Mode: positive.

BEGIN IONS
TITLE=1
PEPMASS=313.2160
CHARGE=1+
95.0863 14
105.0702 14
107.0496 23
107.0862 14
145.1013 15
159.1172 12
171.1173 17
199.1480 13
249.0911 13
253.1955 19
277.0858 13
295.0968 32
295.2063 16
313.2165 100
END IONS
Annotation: The ion is C21H29O2+. Confidence 1.00. Eluted at 208 s.
Chance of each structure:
8% Alfadolone, CC12CC(=O)C3C(CCC4CC(O)CCC43C)C1CCC2C(=O)CO as [M+H-2H2O]+
8% Bezisterim, C#CC1(O)CCC2C3C(O)C=C4CC(O)CCC4(C)C3CCC21C as [M+H-H2O]+
6% Dehydroepiandrosterone acetate, CC(=O)OC1CCC2(C)C(=CCC3C4CCC(=O)C4(C)CCC32)C1 as [M+H-H2O]+
5% 11alpha,12alpha-Epoxy-5beta-pregnane-3,20-dione, CC(=O)C1CCC2C3CCC4CC(=O)CCC4(C)C3C3OC3C12C as [M+H-H2O]+
4% CC12CCC3C(CCC4CC(CC(=O)O)=CCC43C)C1CCC2=O as [M+H-H2O]+
69% other
Annotated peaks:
m/z 95.0863 C7H11+
m/z 105.0702 C8H9+
m/z 107.0496 C7H7O+
m/z 107.0862 C8H11+
m/z 145.1013 C11H13+ (C10H16O2 lost)
m/z 159.1172 C12H15+ (C9H14O2 lost)
m/z 171.1173 C13H15+ (C8H14O2 lost)
m/z 199.1480 C15H19+ (C6H10O2 lost)
m/z 253.1955 C19H25+ (C2H4O2 lost)
m/z 295.2063 C21H27O+ (H2O lost)
m/z 313.2165 C21H29O2+ (precursor)

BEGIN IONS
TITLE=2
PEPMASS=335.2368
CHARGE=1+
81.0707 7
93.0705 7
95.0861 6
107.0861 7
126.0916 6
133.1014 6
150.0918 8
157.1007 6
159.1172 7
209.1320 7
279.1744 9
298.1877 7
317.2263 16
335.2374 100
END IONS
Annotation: Tentative composition C24H31O+. Confidence 0.79. Eluted at 225 s.
Annotated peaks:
m/z 81.0707 C6H9+
m/z 93.0705 C7H9+
m/z 95.0861 C7H11+
m/z 107.0861 C8H11+
m/z 133.1014 C10H13+
m/z 157.1007 C12H13+ (C12H18O lost)
m/z 159.1172 C12H15+ (C12H16O lost)
m/z 279.1744 C20H23O+ (C4H8 lost)
m/z 317.2263 C24H29+ (H2O lost)
m/z 335.2374 C24H31O+ (precursor)

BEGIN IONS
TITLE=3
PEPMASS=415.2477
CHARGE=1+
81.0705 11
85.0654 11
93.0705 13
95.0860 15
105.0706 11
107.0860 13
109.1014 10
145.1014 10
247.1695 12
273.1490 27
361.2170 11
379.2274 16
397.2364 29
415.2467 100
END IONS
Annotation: The ion is C25H35O5+. Confidence 0.98. Eluted at 220 s.
Annotated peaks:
m/z 81.0705 C6H9+
m/z 85.0654 C5H9O+
m/z 93.0705 C7H9+
m/z 95.0860 C7H11+
m/z 105.0706 C8H9+
m/z 107.0860 C8H11+
m/z 109.1014 C8H13+
m/z 145.1014 C11H13+
m/z 247.1695 C16H23O2+ (C9H12O3 lost)
m/z 273.1490 C17H21O3+ (C8H14O2 lost)
m/z 361.2170 C25H29O2+ (3 H2O lost)
m/z 379.2274 C25H31O3+ (2 H2O lost)
m/z 415.2467 C25H35O5+ (precursor)

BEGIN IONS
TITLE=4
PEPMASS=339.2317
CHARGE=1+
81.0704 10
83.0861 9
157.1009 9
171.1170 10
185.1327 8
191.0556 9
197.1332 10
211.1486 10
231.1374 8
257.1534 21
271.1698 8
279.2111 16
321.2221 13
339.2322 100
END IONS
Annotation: The ion is C23H31O2+. A better scan would help confirm this. Confidence 0.98. Eluted at 216 s.
Annotated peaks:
m/z 81.0704 C6H9+
m/z 83.0861 C6H11+
m/z 157.1009 C12H13+ (C11H18O2 lost)
m/z 171.1170 C13H15+ (C10H16O2 lost)
m/z 185.1327 C14H17+ (C9H14O2 lost)
m/z 197.1332 C15H17+ (C8H14O2 lost)
m/z 211.1486 C16H19+ (C7H12O2 lost)
m/z 257.1534 C17H21O2+ (C6H10 lost)
m/z 271.1698 C18H23O2+ (C5H8 lost)
m/z 279.2111 C21H27+ (C2H4O2 lost)
m/z 321.2221 C23H29O+ (H2O lost)
m/z 339.2322 C23H31O2+ (precursor)

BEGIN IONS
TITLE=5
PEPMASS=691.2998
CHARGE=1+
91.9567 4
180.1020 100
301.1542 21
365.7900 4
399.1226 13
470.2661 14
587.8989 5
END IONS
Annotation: Ranked ion formulas (unconfirmed): C37H47N4O5S2+ (79% of fragment height). Eluted at 229 s.

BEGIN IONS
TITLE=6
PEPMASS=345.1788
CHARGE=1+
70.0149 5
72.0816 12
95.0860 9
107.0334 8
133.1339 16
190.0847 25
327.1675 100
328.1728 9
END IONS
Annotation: By mass alone: 133.1339 C6H17N2O+, 95.0860 C7H11+. Eluted at 202 s.

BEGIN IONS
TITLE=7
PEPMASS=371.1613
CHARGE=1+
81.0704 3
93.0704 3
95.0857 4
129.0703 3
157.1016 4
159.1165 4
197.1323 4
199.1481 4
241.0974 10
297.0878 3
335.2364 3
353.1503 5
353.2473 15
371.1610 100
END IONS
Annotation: Tentative composition C20H28KO4+. Another ion of the same compound would help confirm this. Eluted at 201 s.

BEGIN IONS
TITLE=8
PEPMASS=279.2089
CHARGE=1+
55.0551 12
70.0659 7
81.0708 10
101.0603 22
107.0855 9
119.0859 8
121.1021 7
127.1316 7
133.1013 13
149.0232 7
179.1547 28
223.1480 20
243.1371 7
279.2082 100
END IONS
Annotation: Neutral losses: C4H8 to 223.1480. By mass alone: 133.1013 C10H13+, 119.0859 C9H11+, 107.0855 C8H11+, 101.0603 C5H9O2+. Eluted at 211 s.

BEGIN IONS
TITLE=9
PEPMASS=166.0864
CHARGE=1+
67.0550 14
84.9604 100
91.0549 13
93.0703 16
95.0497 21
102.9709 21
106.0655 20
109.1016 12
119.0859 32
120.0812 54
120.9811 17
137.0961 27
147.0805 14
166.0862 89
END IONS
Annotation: C9H12NO2+; most likely C9H11NO2 as [M+H]+. No structure assigned. Eluted at 211 s.

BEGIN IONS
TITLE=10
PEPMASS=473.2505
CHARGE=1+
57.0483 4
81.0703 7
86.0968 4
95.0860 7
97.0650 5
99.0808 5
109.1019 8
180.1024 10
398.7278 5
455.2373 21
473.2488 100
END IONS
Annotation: By mass alone: 109.1019 C8H13+, 99.0808 C6H11O+, 97.0650 C6H9O+, 95.0860 C7H11+, 86.0968 C5H12N+, 81.0703 C6H9+. Commonly read as 86.0968 (leucine or isoleucine immonium), though other structures fit. Eluted at 219 s.

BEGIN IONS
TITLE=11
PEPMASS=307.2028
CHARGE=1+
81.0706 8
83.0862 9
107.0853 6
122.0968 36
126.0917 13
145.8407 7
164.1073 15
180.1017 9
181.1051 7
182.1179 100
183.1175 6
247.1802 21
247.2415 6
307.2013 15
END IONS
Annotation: Tentative composition C17H27N2O3+. Confidence 0.51. Eluted at 226 s.
Annotated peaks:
m/z 81.0706 C6H9+
m/z 83.0862 C6H11+
m/z 107.0853 C8H11+
m/z 122.0968 C8H12N+ (C9H15NO3 lost)
m/z 126.0917 C7H12NO+ (C10H15NO2 lost)
m/z 164.1073 C10H14NO+ (C7H13NO2 lost)
m/z 180.1017 C10H14NO2+ (C7H13NO lost)
m/z 182.1179 C10H16NO2+ (C7H11NO lost)
m/z 183.1175 C14H15+ (C3H12N2O3 lost)
m/z 247.1802 C15H23N2O+ (C2H4O2 lost)
m/z 307.2013 C17H27N2O3+ (precursor)

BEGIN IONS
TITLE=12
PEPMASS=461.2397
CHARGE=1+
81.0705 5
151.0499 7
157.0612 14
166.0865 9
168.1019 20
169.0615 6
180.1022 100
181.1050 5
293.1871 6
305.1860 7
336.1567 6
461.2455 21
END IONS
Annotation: Tentative composition C23H33N4O6+. Another ion of the same compound would help confirm this. Confidence 0.51. Eluted at 206 s.
Annotated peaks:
m/z 81.0705 C6H9+
m/z 151.0499 C7H7N2O2+
m/z 157.0612 C6H9N2O3+
m/z 166.0865 C9H12NO2+
m/z 168.1019 C9H14NO2+
m/z 169.0615 C7H9N2O3+
m/z 180.1022 C10H14NO2+
m/z 293.1871 C16H25N2O3+ (C7H8N2O3 lost)
m/z 305.1860 C17H25N2O3+ (C6H8N2O3 lost)
m/z 336.1567 C16H22N3O5+ (C7H11NO lost)
m/z 461.2455 C23H33N4O6+ (precursor)

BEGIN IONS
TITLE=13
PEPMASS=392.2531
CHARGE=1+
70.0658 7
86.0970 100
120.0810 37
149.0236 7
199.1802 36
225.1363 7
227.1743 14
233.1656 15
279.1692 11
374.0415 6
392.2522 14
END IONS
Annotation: [M+H]+ of C21H33N3O4; a weak lead is Leu-Leu-Phe, CC(C)CC(N)C(=O)NC(CC(C)C)C(=O)NC(Cc1ccccc1)C(=O)O or something close to it. Class: Polypeptides. Confidence 0.52. Eluted at 201 s.
Chance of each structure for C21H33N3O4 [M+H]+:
21% Leu-Leu-Phe, CC(C)CC(N)C(=O)NC(CC(C)C)C(=O)NC(Cc1ccccc1)C(=O)O
5% Ile-Leu-Phe, CCC(C)C(N)C(=O)NC(CC(C)C)C(=O)NC(Cc1ccccc1)C(=O)O
5% Leu-Ile-Phe, CCC(C)C(NC(=O)C(N)CC(C)C)C(=O)NC(Cc1ccccc1)C(=O)O
4% Ile-Ile-Phe, CCC(C)C(N)C(=O)NC(C(=O)NC(Cc1ccccc1)C(=O)O)C(C)CC
65% other
Annotated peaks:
m/z 70.0658 C4H8N+
m/z 86.0970 C5H12N+
m/z 120.0810 C8H10N+
m/z 149.0236 C8H5O3+
m/z 199.1802 C11H23N2O+ (C10H11NO3 lost)
m/z 233.1656 C14H21N2O+ (C7H13NO3 lost)
m/z 392.2522 C21H34N3O4+ (precursor)

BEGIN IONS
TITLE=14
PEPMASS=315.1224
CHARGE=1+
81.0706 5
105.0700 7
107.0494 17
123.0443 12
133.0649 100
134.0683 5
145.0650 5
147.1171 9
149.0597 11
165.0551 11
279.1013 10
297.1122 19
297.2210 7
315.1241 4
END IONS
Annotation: [M+H]+ of C18H18O5; a weak lead is 6-Hydroxyenterolactone, O=C1OCC(Cc2cccc(O)c2)C1Cc1cc(O)ccc1O or something close to it. Class: Furanoid lignans. Confidence 0.52. Eluted at 215 s.
Chance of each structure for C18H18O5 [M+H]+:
26% 5-Hydroxyenterolactone, O=C1OCC(Cc2cccc(O)c2)C1Cc1cc(O)cc(O)c1
10% 4'-Hydroxyenterolactone, O=C1OCC(Cc2ccc(O)c(O)c2)C1Cc1cccc(O)c1
8% 4-Hydroxyenterolactone, O=C1OCC(Cc2cccc(O)c2)C1Cc1ccc(O)c(O)c1
4% 6'-Hydroxyenterolactone, O=C1OCC(Cc2cc(O)ccc2O)C1Cc1cccc(O)c1
4% 6-Hydroxyenterolactone, O=C1OCC(Cc2cccc(O)c2)C1Cc1cc(O)ccc1O
48% other
Annotated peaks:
m/z 81.0706 C6H9+
m/z 105.0700 C8H9+
m/z 107.0494 C7H7O+
m/z 123.0443 C7H7O2+ (C11H12O3 lost)
m/z 133.0649 C9H9O+ (C9H10O4 lost)
m/z 145.0650 C10H9O+ (C8H10O4 lost)
m/z 147.1171 C11H15+ (C7H4O5 lost)
m/z 149.0597 C9H9O2+ (C9H10O3 lost)
m/z 165.0551 C9H9O3+ (C9H10O2 lost)
m/z 279.1013 C18H15O3+ (2 H2O lost)
m/z 297.1122 C18H17O4+ (H2O lost)
m/z 315.1241 C18H19O5+ (precursor)

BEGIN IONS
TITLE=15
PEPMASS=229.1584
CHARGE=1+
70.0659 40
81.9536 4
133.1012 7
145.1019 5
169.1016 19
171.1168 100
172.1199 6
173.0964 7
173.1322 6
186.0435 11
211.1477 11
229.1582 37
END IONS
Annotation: Neutral losses: H2O to 211.1477. By mass alone: 171.1168 C13H15+, 169.1016 C13H13+, 145.1019 C11H13+, 133.1012 C10H13+. Eluted at 213 s.

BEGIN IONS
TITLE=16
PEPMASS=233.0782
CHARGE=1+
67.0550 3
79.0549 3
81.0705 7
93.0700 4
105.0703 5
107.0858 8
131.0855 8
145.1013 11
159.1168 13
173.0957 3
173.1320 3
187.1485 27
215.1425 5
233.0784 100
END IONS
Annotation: C11H14NaO4+; most likely C11H14O4 as [M+Na]+. No structure assigned. Confidence 0.84. Eluted at 203 s.
Chance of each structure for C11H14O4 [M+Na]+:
13% COc1ccc(CCC(=O)O)cc1OC
87% other
Annotated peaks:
m/z 67.0550 C5H7+ (C6H7NaO4 lost)
m/z 79.0549 C6H7+ (C5H7NaO4 lost)
m/z 81.0705 C6H9+ (C5H5NaO4 lost)
m/z 93.0700 C7H9+ (C4H5NaO4 lost)
m/z 105.0703 C8H9+ (C3H5NaO4 lost)
m/z 107.0858 C8H11+ (C3H3NaO4 lost)
m/z 131.0855 C10H11+ (CH3NaO4 lost)
m/z 233.0784 C11H14NaO4+ (precursor)

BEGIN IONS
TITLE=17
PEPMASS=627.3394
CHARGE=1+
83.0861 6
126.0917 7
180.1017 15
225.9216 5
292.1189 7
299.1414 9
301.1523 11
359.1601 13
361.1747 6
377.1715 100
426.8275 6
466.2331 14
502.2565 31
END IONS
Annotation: Tentative composition C33H47N4O8+. Confidence 0.63. Eluted at 224 s.
Annotated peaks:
m/z 83.0861 C6H11+
m/z 126.0917 C7H12NO+
m/z 180.1017 C10H14NO2+
m/z 292.1189 C15H18NO5+
m/z 359.1601 C19H23N2O5+
m/z 377.1715 C19H25N2O6+
m/z 466.2331 C23H34N2O8+•
m/z 502.2565 C26H36N3O7+ (C7H11NO lost)

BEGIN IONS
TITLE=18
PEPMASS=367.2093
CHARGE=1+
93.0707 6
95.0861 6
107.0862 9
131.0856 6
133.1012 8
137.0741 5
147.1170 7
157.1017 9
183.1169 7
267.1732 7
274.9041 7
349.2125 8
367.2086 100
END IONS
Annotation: Tentative composition C18H32NaO6+. A better scan would help confirm this. Confidence 0.72. Eluted at 206 s.
Annotated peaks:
m/z 93.0707 C7H9+
m/z 95.0861 C7H11+
m/z 107.0862 C8H11+
m/z 131.0856 C10H11+
m/z 133.1012 C10H13+
m/z 147.1170 C11H15+
m/z 157.1017 C12H13+
m/z 183.1169 C14H15+ (C4H17NaO6 lost)
m/z 367.2086 C18H32NaO6+ (precursor)

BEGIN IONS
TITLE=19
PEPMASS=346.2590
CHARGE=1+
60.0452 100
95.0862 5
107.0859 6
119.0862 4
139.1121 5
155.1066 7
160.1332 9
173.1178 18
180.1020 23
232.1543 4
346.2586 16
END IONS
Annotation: By mass alone: 173.1178 C9H17O3+, 160.1332 C8H18NO2+, 155.1066 C9H15O2+, 139.1121 C9H15O+, 107.0859 C8H11+. Eluted at 228 s.

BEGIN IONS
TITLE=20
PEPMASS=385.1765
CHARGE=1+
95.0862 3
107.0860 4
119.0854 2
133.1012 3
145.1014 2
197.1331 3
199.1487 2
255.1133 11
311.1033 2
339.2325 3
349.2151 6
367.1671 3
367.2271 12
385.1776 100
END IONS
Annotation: Neutral losses: H2O to 367.1671. By mass alone: 145.1014 C11H13+, 133.1012 C10H13+, 119.0854 C9H11+, 107.0860 C8H11+, 95.0862 C7H11+. Eluted at 225 s.

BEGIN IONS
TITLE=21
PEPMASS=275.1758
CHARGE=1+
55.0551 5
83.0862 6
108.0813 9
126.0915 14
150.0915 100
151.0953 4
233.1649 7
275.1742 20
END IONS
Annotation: C16H23N2O2+; most likely C16H22N2O2 as [M+H]+. No structure assigned. Confidence 0.72. Eluted at 219 s.
Annotated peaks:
m/z 55.0551 C4H7+
m/z 83.0862 C6H11+ (C10H12N2O2 lost)
m/z 108.0813 C7H10N+ (C9H13NO2 lost)
m/z 126.0915 C7H12NO+ (C9H11NO lost)
m/z 150.0915 C9H12NO+ (C7H11NO lost)
m/z 233.1649 C14H21N2O+ (C2H2O lost)
m/z 275.1742 C16H23N2O2+ (precursor)

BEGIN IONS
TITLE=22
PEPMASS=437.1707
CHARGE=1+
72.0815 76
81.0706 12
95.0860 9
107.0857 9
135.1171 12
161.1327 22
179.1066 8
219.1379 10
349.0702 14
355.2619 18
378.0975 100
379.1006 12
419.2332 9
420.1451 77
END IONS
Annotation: Tentative composition C24H25N2O6+. Confidence 0.82. Eluted at 206 s.
Annotated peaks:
m/z 72.0815 C4H10N+
m/z 81.0706 C6H9+
m/z 95.0860 C7H11+
m/z 107.0857 C8H11+
m/z 135.1171 C10H15+
m/z 161.1327 C12H17+
m/z 179.1066 C11H15O2+
m/z 219.1379 C14H19O2+
m/z 378.0975 C21H16NO6+ (C3H9N lost)
m/z 420.1451 C24H22NO6+ (NH3 lost)

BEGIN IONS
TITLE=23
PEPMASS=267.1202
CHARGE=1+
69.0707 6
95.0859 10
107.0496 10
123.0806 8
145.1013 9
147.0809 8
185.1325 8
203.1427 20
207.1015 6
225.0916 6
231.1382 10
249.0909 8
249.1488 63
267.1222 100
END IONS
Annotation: Tentative composition C12H20NaO5+. The call may need more than this one scan. Eluted at 204 s.

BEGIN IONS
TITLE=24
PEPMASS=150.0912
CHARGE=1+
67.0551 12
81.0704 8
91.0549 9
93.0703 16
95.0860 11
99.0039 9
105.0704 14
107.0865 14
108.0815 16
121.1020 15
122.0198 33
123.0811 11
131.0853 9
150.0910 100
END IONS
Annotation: The ion is C9H12NO+. Confidence 1.00. Eluted at 221 s.
Annotated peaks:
m/z 67.0551 C5H7+ (C4H5NO lost)
m/z 81.0704 C6H9+ (C3H3NO lost)
m/z 91.0549 C7H7+ (C2H5NO lost)
m/z 93.0703 C7H9+ (C2H3NO lost)
m/z 95.0860 C7H11+ (C2HNO lost)
m/z 105.0704 C8H9+ (CH3NO lost)
m/z 107.0865 C8H11+ (HNCO lost)
m/z 108.0815 C7H10N+ (C2H2O lost)
m/z 123.0811 C8H11O+ (HCN lost)
m/z 150.0910 C9H12NO+ (precursor)

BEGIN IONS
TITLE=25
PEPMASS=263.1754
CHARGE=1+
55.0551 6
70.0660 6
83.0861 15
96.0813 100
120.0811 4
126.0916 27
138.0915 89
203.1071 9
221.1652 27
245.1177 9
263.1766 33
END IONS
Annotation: Tentative composition C15H23N2O2+. Confidence 0.58. Eluted at 210 s.
Annotated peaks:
m/z 55.0551 C4H7+
m/z 70.0660 C4H8N+ (C11H15NO2 lost)
m/z 83.0861 C6H11+ (C9H12N2O2 lost)
m/z 96.0813 C6H10N+ (C9H13NO2 lost)
m/z 120.0811 C8H10N+ (C7H13NO2 lost)
m/z 126.0916 C7H12NO+ (C8H11NO lost)
m/z 138.0915 C8H12NO+ (C7H11NO lost)
m/z 203.1071 C13H15O2+ (C2H8N2 lost)
m/z 221.1652 C13H21N2O+ (C2H2O lost)
m/z 263.1766 C15H23N2O2+ (precursor)

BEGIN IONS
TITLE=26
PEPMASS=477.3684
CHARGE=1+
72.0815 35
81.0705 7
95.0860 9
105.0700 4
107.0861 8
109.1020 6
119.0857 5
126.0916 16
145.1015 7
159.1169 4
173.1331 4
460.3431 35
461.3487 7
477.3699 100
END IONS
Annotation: C28H49N2O4+; most likely C28H48N2O4 as [M+H]+. No structure assigned. Class: Steroids and steroid derivatives. Confidence 0.83. Eluted at 227 s.
Chance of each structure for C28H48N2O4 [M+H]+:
8% CC(C=CC(=O)NCCCCN)C1CCC2C3C(O)C(O)C4CC(O)CCC4(C)C3CCC12C (in silico)
4% CC(=CCC(=O)NCCCCN)C1CCC2C3C(O)CC4CC(O)CCC4(C)C3CC(O)C12C (in silico)
88% other
Annotated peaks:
m/z 72.0815 C4H10N+
m/z 81.0705 C6H9+
m/z 95.0860 C7H11+
m/z 105.0700 C8H9+
m/z 107.0861 C8H11+
m/z 109.1020 C8H13+
m/z 119.0857 C9H11+
m/z 126.0916 C7H12NO+
m/z 145.1015 C11H13+
m/z 159.1169 C12H15+
m/z 173.1331 C13H17+
m/z 460.3431 C28H46NO4+ (NH3 lost)
m/z 477.3699 C28H49N2O4+ (precursor)

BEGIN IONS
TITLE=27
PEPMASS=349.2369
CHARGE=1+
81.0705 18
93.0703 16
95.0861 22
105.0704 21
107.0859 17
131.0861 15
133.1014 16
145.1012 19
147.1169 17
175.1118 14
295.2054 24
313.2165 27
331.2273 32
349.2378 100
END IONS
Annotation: [M+H]+ of C21H32O4; best candidate, uncertain: Alfadolone, CC12CC(=O)C3C(CCC4CC(O)CCC43C)C1CCC2C(=O)CO. Class: Steroids and steroid derivatives. Confidence 0.53. Eluted at 216 s.
Chance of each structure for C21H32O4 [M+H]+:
53% Alfadolone, CC12CC(=O)C3C(CCC4CC(O)CCC43C)C1CCC2C(=O)CO
8% CC(=O)C1(O)CCC2C3CCC4CC(O)CCC4(C)C3C(=O)CC21C
39% other
Annotated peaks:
m/z 81.0705 C6H9+
m/z 93.0703 C7H9+
m/z 95.0861 C7H11+
m/z 105.0704 C8H9+
m/z 107.0859 C8H11+
m/z 131.0861 C10H11+
m/z 133.1014 C10H13+
m/z 145.1012 C11H13+
m/z 147.1169 C11H15+
m/z 175.1118 C12H15O+ (C9H18O3 lost)
m/z 295.2054 C21H27O+ (3 H2O lost)
m/z 313.2165 C21H29O2+ (2 H2O lost)
m/z 331.2273 C21H31O3+ (H2O lost)
m/z 349.2378 C21H33O4+ (precursor)

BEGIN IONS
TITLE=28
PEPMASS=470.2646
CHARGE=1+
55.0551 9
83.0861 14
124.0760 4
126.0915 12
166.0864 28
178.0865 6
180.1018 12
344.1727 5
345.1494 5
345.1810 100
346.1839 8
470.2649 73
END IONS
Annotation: Tentative composition C26H36N3O5+. Possibly formed in the source. Confidence 0.83. Eluted at 218 s.
Annotated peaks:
m/z 55.0551 C4H7+
m/z 83.0861 C6H11+
m/z 124.0760 C7H10NO+
m/z 126.0915 C7H12NO+
m/z 166.0864 C9H12NO2+
m/z 178.0865 C10H12NO2+
m/z 180.1018 C10H14NO2+
m/z 345.1494 C23H21O3+ (C3H15N3O2 lost)
m/z 345.1810 C19H25N2O4+ (C7H11NO lost)
m/z 470.2649 C26H36N3O5+ (precursor)

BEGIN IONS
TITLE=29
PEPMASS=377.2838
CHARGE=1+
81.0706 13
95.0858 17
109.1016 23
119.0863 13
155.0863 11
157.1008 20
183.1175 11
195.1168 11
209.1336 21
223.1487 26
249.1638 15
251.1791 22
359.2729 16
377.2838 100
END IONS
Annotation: C27H37O+; most likely C27H40O3 as [M+H-2H2O]+. No structure assigned. Class: Steroids and steroid derivatives. Confidence 0.71. Eluted at 205 s.
Chance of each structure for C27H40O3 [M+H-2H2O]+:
37% Calcipotriol, C=C1C(=CC=C2CCCC3(C)C2CCC3C(C)C=CC(O)C2CC2)CC(O)CC1O
16% CC(C=CC(O)C1CC1)C1CCC2C3=CC=C4CC(O)CC(O)C4(C)C3CCC21C
47% other
Annotated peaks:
m/z 81.0706 C6H9+
m/z 95.0858 C7H11+
m/z 109.1016 C8H13+
m/z 119.0863 C9H11+
m/z 155.0863 C12H11+
m/z 157.1008 C12H13+
m/z 183.1175 C14H15+ (C13H22O lost)
m/z 195.1168 C15H15+ (C12H22O lost)
m/z 209.1336 C16H17+ (C11H20O lost)
m/z 223.1487 C17H19+ (C10H18O lost)
m/z 249.1638 C19H21+ (C8H16O lost)
m/z 251.1791 C19H23+ (C8H14O lost)
m/z 377.2838 C27H37O+ (precursor)

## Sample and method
Organism: Rattus norvegicus
MS platform: Q Exactive
Preparation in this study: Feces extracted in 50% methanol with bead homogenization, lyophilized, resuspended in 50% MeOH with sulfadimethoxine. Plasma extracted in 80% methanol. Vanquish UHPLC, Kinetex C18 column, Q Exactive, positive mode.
Sample: treatment: prebiotic diet (GOS and polydextrose); sleep: sleep deprivation; material: feces; method: C18 reverse phase, positive mode, Q Exactive; latitude and longitude as deposited: 42.06 N, 87.67 W; time: time point 4; strain: Sprague Dawley; extract: methanol-water methanol-water (1:1)
Title: ONR Primary - Stool and Plasma
Keywords: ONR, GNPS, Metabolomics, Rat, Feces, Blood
